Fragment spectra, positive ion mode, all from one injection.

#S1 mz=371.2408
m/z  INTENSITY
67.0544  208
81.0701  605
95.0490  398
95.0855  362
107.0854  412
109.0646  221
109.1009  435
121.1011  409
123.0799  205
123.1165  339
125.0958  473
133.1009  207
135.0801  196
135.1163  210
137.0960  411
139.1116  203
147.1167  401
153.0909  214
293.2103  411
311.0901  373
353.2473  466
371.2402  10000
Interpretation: Small ions: 147.1167 C11H15+, 135.1163 C10H15+, 133.1009 C10H13+, 123.1165 C9H15+, 109.1009 C8H13+, 107.0854 C8H11+, 95.0855 C7H11+, 81.0701 C6H9+, 67.0544 C5H7+. Observed at 186 s.

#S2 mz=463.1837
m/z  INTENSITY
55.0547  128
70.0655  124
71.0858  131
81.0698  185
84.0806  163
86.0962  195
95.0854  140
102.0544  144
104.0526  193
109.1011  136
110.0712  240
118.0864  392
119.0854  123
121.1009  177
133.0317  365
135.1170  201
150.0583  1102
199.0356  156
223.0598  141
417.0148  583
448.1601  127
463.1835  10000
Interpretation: Tentative composition C24H28N2NaO6+. A better scan would help confirm this. (p = 0.86). Observed at 186 s.
Annotated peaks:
- 463.1835: precursor
- 448.1601: C23H25N2NaO6+•
- 223.0598: C11H11O5+
- 135.1170: C10H15+
- 119.0854: C9H11+
- 118.0864: C5H12NO2+
- 109.1011: C8H13+
- 102.0544: C4H8NO2+
- 95.0854: C7H11+
- 86.0962: C5H12N+
- 84.0806: C5H10N+
- 81.0698: C6H9+
- 71.0858: C5H11+
- 70.0655: C4H8N+
- 55.0547: C4H7+

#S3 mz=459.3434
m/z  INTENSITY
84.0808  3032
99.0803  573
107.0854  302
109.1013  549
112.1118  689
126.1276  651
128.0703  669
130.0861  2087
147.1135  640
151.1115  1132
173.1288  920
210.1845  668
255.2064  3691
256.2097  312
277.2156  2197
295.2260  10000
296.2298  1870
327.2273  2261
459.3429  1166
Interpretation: Tentative composition C24H47N2O6+. A better scan would help confirm this. (p = 0.89). Observed at 187 s.
Annotated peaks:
- 459.3429: precursor
- 327.2273: C17H31N2O4+
- 295.2260: C18H31O3+
- 255.2064: C14H27N2O2+
- 210.1845: C13H24NO+
- 173.1288: C8H17N2O2+
- 151.1115: C10H15O+
- 147.1135: C6H15N2O2+
- 130.0861: C6H12NO2+
- 128.0703: C6H10NO2+
- 126.1276: C8H16N+
- 112.1118: C7H14N+
- 109.1013: C8H13+
- 99.0803: C6H11O+
- 84.0808: C5H10N+

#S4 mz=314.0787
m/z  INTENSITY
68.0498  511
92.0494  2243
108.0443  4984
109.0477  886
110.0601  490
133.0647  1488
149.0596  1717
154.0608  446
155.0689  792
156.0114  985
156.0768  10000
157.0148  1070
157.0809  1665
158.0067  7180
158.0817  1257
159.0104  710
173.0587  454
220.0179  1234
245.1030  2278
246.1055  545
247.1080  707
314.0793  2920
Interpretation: Small ions: 158.0817 C7H12NO3+, 92.0494 C6H6N+, 68.0498 C4H6N+. Observed at 187 s.

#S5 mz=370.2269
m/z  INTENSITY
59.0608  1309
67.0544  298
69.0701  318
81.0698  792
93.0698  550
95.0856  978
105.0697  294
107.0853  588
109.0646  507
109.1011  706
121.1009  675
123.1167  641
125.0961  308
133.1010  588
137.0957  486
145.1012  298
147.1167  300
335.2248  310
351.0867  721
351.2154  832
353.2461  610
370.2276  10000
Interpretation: Small ions: 147.1167 C11H15+, 145.1012 C11H13+, 133.1010 C10H13+, 123.1167 C9H15+, 109.1011 C8H13+, 107.0853 C8H11+, 105.0697 C8H9+, 95.0856 C7H11+, 93.0698 C7H9+, 81.0698 C6H9+, 69.0701 C5H9+, 67.0544 C5H7+, 59.0608 C2H7N2+. Observed at 188 s.

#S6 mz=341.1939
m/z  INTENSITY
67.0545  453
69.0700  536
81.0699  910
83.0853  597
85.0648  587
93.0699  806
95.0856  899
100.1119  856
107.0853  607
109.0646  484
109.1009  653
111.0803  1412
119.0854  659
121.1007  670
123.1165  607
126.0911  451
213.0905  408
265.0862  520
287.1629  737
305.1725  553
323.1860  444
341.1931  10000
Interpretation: Tentative composition C16H30NaO6+. (p = 0.59). Observed at 189 s.
Annotated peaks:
- 341.1931: precursor
- 123.1165: C9H15+
- 119.0854: C9H11+
- 111.0803: C7H11O+
- 109.1009: C8H13+
- 109.0646: C7H9O+
- 107.0853: C8H11+
- 95.0856: C7H11+
- 93.0699: C7H9+
- 85.0648: C5H9O+
- 83.0853: C6H11+
- 81.0699: C6H9+
- 69.0700: C5H9+
- 67.0545: C5H7+

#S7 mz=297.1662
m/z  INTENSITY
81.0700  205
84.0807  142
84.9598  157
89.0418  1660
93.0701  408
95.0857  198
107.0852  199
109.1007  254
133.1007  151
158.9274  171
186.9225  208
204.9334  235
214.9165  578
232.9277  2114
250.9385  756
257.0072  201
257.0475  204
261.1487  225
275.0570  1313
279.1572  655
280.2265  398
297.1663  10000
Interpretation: Tentative composition C14H26NaO5+. A better scan would help confirm this. Observed at 190 s.

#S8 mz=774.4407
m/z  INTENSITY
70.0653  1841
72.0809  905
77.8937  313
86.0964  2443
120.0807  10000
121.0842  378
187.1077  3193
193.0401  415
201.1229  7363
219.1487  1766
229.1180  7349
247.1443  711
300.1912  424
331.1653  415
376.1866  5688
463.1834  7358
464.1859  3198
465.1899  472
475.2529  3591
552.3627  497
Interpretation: Tentative composition C38H60N7O10+. (p = 0.67). Observed at 190 s.
Annotated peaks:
- 463.1834: C21H27N4O8+
- 247.1443: C14H19N2O2+
- 219.1487: C13H19N2O+
- 201.1229: C9H17N2O3+
- 187.1077: C8H15N2O3+
- 120.0807: C8H10N+
- 86.0964: C5H12N+
- 72.0809: C4H10N+
- 70.0653: C4H8N+

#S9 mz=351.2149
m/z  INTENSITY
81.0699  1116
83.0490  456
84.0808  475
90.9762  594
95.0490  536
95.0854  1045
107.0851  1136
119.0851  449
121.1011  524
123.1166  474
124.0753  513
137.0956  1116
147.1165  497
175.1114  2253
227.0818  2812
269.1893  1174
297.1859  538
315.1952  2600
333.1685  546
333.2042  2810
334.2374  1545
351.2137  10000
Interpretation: Precursor loses H2O to 333.2042, 2 H2O to 315.1952. Small ions: 147.1165 C11H15+, 123.1166 C9H15+, 119.0851 C9H11+, 107.0851 C8H11+, 95.0854 C7H11+, 84.0808 C5H10N+, 81.0699 C6H9+. Commonly read as 84.0808 (lysine or pipecolate immonium), though other structures fit. Observed at 190 s.

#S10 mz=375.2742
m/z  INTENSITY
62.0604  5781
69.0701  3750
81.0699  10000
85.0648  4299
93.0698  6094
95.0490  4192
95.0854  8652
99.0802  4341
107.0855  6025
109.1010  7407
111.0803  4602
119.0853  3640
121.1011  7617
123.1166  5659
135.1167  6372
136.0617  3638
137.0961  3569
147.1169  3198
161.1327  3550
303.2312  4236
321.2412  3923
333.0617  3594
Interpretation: Ion C20H39O6+, likely [M+H]+ of C20H38O6; structure open. (p = 0.82). Observed at 191 s.
Annotated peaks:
- 321.2412: C20H33O3+ loss of 3 H2O
- 303.2312: C20H31O2+ loss of H8O4
- 161.1327: C12H17+
- 147.1169: C11H15+
- 137.0961: C9H13O+
- 135.1167: C10H15+
- 123.1166: C9H15+
- 119.0853: C9H11+
- 111.0803: C7H11O+
- 109.1010: C8H13+
- 107.0855: C8H11+
- 99.0802: C6H11O+
- 95.0854: C7H11+
- 95.0490: C6H7O+
- 93.0698: C7H9+
- 85.0648: C5H9O+
- 81.0699: C6H9+
- 69.0701: C5H9+

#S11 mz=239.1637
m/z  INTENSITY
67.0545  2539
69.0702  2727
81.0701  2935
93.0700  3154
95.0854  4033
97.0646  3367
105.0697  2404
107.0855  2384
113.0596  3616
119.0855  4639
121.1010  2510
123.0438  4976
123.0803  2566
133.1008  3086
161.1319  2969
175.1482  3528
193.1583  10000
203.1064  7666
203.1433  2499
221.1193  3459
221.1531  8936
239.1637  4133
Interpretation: Precursor loses H2O to 221.1531, 2 H2O to 203.1433, CH2O2 to 193.1583, CH2O2 + H2O to 175.1482. Small ions: 161.1319 C12H17+, 133.1008 C10H13+, 119.0855 C9H11+, 107.0855 C8H11+, 105.0697 C8H9+, 95.0854 C7H11+, 93.0700 C7H9+, 81.0701 C6H9+, 69.0702 C5H9+, 67.0545 C5H7+. Observed at 191 s.

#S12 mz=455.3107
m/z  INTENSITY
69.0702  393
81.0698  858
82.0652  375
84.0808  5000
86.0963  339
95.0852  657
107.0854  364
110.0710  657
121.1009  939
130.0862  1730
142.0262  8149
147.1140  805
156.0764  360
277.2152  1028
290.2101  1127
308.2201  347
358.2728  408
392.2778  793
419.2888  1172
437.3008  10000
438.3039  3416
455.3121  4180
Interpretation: Precursor loses H2O to 437.3008, 2 H2O to 419.2888. Small ions: 95.0852 C7H11+, 84.0808 C5H10N+, 81.0698 C6H9+. Commonly read as 84.0808 (lysine or pipecolate immonium), though other structures fit. Observed at 192 s.

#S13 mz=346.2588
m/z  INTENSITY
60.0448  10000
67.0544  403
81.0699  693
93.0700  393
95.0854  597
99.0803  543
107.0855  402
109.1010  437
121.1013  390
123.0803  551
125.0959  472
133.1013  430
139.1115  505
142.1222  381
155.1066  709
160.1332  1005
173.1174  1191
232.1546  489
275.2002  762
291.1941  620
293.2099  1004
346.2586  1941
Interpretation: Tentative composition C18H36NO5+. A better scan would help confirm this. (p = 0.68). Observed at 193 s.
Annotated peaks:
- 346.2586: precursor
- 293.2099: C18H29O3+ loss of 2 H2O + NH3
- 275.2002: C18H27O2+ loss of H9NO3
- 232.1546: C11H22NO4+
- 173.1174: C9H17O3+
- 160.1332: C8H18NO2+
- 155.1066: C9H15O2+
- 139.1115: C9H15O+
- 133.1013: C10H13+
- 125.0959: C8H13O+
- 123.0803: C8H11O+
- 109.1010: C8H13+
- 107.0855: C8H11+
- 99.0803: C6H11O+
- 95.0854: C7H11+
- 81.0699: C6H9+
- 67.0544: C5H7+
- 60.0448: C2H6NO+

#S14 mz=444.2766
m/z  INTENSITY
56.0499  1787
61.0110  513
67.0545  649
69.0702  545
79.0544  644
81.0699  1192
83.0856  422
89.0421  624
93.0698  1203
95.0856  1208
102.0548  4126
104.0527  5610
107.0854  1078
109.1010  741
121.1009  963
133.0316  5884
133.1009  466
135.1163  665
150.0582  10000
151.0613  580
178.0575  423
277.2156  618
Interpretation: Candidate ion formulas, none certain: C23H42NO5S+ (97% of fragment height). Under C23H42NO5S+: fragment formulas: 277.2156 C18H29O2+, 150.0582 C5H12NO2S+, 135.1163 C10H15+, 133.1009 C10H13+, 133.0316 C5H9O2S+, 109.1010 C8H13+, 107.0854 C8H11+, 104.0527 C4H10NS+, 102.0548 C4H8NO2+, 95.0856 C7H11+, 93.0698 C7H9+, 89.0421 C4H9S+, 83.0856 C6H11+, 81.0699 C6H9+, 79.0544 C6H7+, 69.0702 C5H9+, 67.0545 C5H7+, 61.0110 C2H5S+, 56.0499 C3H6N+. Observed at 194 s.

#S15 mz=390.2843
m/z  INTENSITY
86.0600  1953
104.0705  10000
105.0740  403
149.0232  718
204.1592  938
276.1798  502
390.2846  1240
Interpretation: Candidate ion formulas, none certain: C20H40NO6+ (90% of fragment height). Under C20H40NO6+: fragments: 276.1798 C13H26NO5+, 204.1592 C10H22NO3+, 149.0232 C8H5O3+, 104.0705 C4H10NO2+, 86.0600 C4H8NO+. Observed at 194 s.

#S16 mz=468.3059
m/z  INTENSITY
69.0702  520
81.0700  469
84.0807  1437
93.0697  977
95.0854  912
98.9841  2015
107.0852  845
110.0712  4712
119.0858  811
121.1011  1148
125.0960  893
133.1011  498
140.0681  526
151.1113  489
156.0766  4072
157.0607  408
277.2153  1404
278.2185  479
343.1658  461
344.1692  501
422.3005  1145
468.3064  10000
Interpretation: Tentative composition C24H42N3O6+. (p = 0.78). Observed at 194 s.
Annotated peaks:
- 468.3064: precursor
- 422.3005: C23H40N3O4+ loss of CH2O2
- 277.2153: C18H29O2+
- 157.0607: C6H9N2O3+
- 156.0766: C6H10N3O2+
- 151.1113: C10H15O+
- 133.1011: C10H13+
- 125.0960: C8H13O+
- 119.0858: C9H11+
- 110.0712: C5H8N3+
- 107.0852: C8H11+
- 95.0854: C7H11+
- 93.0697: C7H9+
- 84.0807: C5H10N+
- 81.0700: C6H9+
- 69.0702: C5H9+

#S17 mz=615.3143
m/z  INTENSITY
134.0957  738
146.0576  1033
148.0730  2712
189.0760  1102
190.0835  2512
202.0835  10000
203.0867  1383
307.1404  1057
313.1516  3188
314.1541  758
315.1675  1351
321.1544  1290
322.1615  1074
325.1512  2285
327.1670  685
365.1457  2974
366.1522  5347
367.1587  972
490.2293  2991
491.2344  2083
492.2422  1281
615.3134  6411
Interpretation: [M+Na]+ of C33H44N4O6; best candidate, uncertain: Urobilinogen, CCC1=C(C)C(Cc2[nH]c(Cc3[nH]c(CC4NC(=O)C(C)=C4CC)c(C)c3CCC(=O)O)c(CCC(=O)O)c2C)NC1=O. (p = 0.64). Observed at 195 s.
Chance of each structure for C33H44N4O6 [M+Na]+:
- Urobilinogen, CCC1=C(C)C(Cc2[nH]c(Cc3[nH]c(CC4NC(=O)C(C)=C4CC)c(C)c3CCC(=O)O)c(CCC(=O)O)c2C)NC1=O 0.64
- CCC1=C(C)C(Cc2[nH]c(Cc3[nH]c(CC4NC(=O)C(CC)=C4C)c(C)c3CCC(=O)O)c(CCC(=O)O)c2C)NC1=O 0.04
- none of these 0.32
Annotated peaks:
- 615.3134: precursor
- 492.2422: C32H32N2O3+•
- 491.2344: C32H31N2O3+
- 490.2293: C26H33N3NaO5+
- 322.1615: C15H25NNaO5+
- 202.0835: C10H13NNaO2+
- 190.0835: C9H13NNaO2+
- 148.0730: C7H11NNaO+
- 146.0576: C7H9NNaO+
- 134.0957: C9H12N+

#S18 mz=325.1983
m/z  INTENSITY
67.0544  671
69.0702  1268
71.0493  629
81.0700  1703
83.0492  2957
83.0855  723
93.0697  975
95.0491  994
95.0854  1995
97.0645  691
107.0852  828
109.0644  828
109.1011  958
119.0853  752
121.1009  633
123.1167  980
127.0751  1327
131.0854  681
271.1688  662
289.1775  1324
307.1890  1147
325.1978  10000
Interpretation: Precursor loses H2O to 307.1890, 2 H2O to 289.1775. Small ions: 131.0854 C10H11+, 123.1167 C9H15+, 119.0853 C9H11+, 109.1011 C8H13+, 107.0852 C8H11+, 95.0854 C7H11+, 93.0697 C7H9+, 83.0855 C6H11+, 81.0700 C6H9+, 71.0493 C4H7O+, 69.0702 C5H9+, 67.0544 C5H7+. Candidate ion formulas, none certain: C16H30NaO5+ (96% of fragment height). Observed at 195 s.

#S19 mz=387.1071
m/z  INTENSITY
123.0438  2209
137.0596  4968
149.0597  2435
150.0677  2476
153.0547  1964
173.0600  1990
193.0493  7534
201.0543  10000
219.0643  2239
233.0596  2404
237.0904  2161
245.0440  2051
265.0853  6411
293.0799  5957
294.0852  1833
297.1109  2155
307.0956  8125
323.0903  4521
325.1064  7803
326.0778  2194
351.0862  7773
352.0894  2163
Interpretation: Precursor loses 2 H2O to 351.0862, CH2O2 + H2O to 323.0903. Observed at 195 s.

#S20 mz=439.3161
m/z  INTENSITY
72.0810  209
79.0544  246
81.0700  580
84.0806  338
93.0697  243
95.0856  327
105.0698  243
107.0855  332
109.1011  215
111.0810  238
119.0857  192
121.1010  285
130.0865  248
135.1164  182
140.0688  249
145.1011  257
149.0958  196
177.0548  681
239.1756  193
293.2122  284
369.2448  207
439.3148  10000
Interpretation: Tentative composition C22H44N2NaO5+. Another ion of the same compound would help confirm this. (p = 0.89). Observed at 196 s.
Annotated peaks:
- 439.3148: precursor
- 177.0548: C10H9O3+
- 149.0958: C10H13O+
- 145.1011: C11H13+
- 140.0688: C5H11NNaO2+
- 135.1164: C10H15+
- 130.0865: C6H12NO2+
- 119.0857: C9H11+
- 111.0810: C7H11O+
- 109.1011: C8H13+
- 107.0855: C8H11+
- 105.0698: C8H9+
- 95.0856: C7H11+
- 93.0697: C7H9+
- 84.0806: C5H10N+
- 81.0700: C6H9+
- 79.0544: C6H7+
- 72.0810: C4H10N+

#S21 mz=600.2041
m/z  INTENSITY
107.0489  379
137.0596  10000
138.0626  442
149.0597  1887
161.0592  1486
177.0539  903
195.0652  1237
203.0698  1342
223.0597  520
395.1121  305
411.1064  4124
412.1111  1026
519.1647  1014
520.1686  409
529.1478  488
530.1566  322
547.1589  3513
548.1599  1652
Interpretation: Ion C30H34NO12+, likely [M+NH4]+ of C30H30O12; structure open. (p = 0.90). Observed at 197 s.
Annotated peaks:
- 547.1589: C30H27O10+ loss of 2 H2O + NH3
- 529.1478: C30H25O9+ loss of H9NO3
- 519.1647: C29H27O9+ loss of CH7NO3
- 411.1064: C22H19O8+
- 223.0597: C11H11O5+
- 203.0698: C12H11O3+
- 195.0652: C10H11O4+
- 177.0539: C10H9O3+
- 161.0592: C10H9O2+
- 149.0597: C9H9O2+
- 137.0596: C8H9O2+

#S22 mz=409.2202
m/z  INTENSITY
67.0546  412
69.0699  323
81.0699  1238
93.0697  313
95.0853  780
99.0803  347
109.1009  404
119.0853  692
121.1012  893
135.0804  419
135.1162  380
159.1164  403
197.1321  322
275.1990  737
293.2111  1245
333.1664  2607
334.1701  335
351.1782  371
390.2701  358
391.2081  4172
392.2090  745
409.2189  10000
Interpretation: Precursor loses H2O to 391.2081. Candidate ion formulas, none certain: C20H34NaO7+ (88% of fragment height). If right, neutral C20H34O7, [M+Na]+. Under C20H34NaO7+: main product ions: 391.2081 C20H32NaO6+, 333.1664 C17H26NaO5+, 293.2111 C18H29O3+, 197.1321 C15H17+, 159.1164 C12H15+, 135.1162 C10H15+, 135.0804 C9H11O+, 119.0853 C9H11+, 109.1009 C8H13+, 99.0803 C6H11O+, 95.0853 C7H11+, 93.0697 C7H9+, 81.0699 C6H9+, 69.0699 C5H9+, 67.0546 C5H7+. Observed at 198 s.

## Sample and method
Organism or sample type: Mus musculus
MS platform: Q Exactive
This injection: strain: C57BL/6N; material: feces; method: C18 UHPLC, Q Exactive, positive mode
Project: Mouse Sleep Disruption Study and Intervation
Keywords: Sleep Disruption
MassIVE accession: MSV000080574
